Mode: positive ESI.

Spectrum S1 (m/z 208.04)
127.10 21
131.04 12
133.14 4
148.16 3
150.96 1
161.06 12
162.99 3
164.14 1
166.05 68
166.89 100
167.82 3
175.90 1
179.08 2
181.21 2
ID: Likely inorganic or metal-containing ion. A better scan would help confirm this. Eluted at 1355 s.

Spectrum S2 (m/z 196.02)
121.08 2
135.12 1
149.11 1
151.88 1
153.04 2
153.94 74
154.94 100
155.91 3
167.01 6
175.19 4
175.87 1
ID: Likely inorganic or metal-containing ion. A better scan would help confirm this. Eluted at 1349 s.

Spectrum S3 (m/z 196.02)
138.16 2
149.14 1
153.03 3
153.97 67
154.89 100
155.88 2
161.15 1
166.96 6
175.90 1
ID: Likely inorganic or metal-containing ion. Eluted at 1350 s.

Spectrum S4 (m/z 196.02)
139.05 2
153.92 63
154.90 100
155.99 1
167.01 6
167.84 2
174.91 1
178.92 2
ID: Likely inorganic or metal-containing ion. Eluted at 1355 s.

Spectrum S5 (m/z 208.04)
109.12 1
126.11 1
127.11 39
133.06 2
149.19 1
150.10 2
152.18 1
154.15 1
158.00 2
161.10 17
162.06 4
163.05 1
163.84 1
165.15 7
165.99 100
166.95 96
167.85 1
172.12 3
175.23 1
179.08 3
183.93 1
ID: Likely inorganic or metal-containing ion. A better scan would help confirm this. Eluted at 1353 s.

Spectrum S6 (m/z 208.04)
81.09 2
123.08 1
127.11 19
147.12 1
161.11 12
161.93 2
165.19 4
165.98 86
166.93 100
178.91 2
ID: Likely inorganic or metal-containing ion. A better scan would help confirm this. Eluted at 1351 s.

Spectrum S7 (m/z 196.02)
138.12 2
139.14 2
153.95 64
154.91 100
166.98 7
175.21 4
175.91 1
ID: Likely inorganic or metal-containing ion. A better scan would help confirm this. Eluted at 1354 s.

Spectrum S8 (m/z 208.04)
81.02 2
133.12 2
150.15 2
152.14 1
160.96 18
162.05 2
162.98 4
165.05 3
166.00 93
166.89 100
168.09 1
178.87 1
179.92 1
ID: Likely inorganic or metal-containing ion. A better scan would help confirm this. Eluted at 1350 s.

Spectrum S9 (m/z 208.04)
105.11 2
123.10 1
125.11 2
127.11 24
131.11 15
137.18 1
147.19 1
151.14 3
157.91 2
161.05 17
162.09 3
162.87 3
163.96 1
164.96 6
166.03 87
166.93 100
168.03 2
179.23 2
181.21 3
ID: Likely inorganic or metal-containing ion. A better scan would help confirm this. Eluted at 1356 s.

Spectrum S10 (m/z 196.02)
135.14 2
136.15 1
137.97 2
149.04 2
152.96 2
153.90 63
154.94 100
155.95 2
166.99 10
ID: Likely inorganic or metal-containing ion. A better scan would help confirm this. Eluted at 1351 s.

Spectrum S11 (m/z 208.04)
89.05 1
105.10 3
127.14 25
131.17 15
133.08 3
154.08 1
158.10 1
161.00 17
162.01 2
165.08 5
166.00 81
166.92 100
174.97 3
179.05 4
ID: Likely inorganic or metal-containing ion. A better scan would help confirm this. Eluted at 1357 s.

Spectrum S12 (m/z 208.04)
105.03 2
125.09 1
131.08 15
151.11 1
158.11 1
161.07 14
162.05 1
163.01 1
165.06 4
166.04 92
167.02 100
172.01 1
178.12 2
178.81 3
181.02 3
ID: Likely inorganic or metal-containing ion. A better scan would help confirm this. Eluted at 1359 s.

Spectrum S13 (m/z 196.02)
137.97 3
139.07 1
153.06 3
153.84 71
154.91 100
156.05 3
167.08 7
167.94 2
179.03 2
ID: Likely inorganic or metal-containing ion. Eluted at 1360 s.

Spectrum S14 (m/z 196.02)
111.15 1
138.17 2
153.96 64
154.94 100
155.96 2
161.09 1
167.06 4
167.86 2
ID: Likely inorganic or metal-containing ion. Eluted at 1353 s.

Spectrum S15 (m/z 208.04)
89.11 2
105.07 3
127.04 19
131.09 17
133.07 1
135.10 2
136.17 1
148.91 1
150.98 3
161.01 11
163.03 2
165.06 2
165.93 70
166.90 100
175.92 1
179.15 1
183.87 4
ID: Likely inorganic or metal-containing ion. A better scan would help confirm this. Eluted at 1361 s.

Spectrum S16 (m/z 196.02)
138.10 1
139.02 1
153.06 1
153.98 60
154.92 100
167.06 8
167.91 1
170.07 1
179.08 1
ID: Likely inorganic or metal-containing ion. A better scan would help confirm this. Eluted at 1357 s.

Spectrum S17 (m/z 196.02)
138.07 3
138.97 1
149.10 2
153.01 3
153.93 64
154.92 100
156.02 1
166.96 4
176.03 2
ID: Likely inorganic or metal-containing ion. Eluted at 1356 s.

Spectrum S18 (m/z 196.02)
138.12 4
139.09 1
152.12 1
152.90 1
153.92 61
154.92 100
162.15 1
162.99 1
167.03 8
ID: Likely inorganic or metal-containing ion. Eluted at 1359 s.

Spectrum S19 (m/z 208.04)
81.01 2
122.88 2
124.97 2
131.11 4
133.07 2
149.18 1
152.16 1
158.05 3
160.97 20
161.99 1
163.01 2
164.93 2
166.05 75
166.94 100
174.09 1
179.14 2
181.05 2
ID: Likely inorganic or metal-containing ion. A better scan would help confirm this. Eluted at 1352 s.

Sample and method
Source: Thalassiosira pseudonana
Instrument: Thermo Scientific LTQ FT Ultra
Extract: 90:10 water:acetonitrile
Method: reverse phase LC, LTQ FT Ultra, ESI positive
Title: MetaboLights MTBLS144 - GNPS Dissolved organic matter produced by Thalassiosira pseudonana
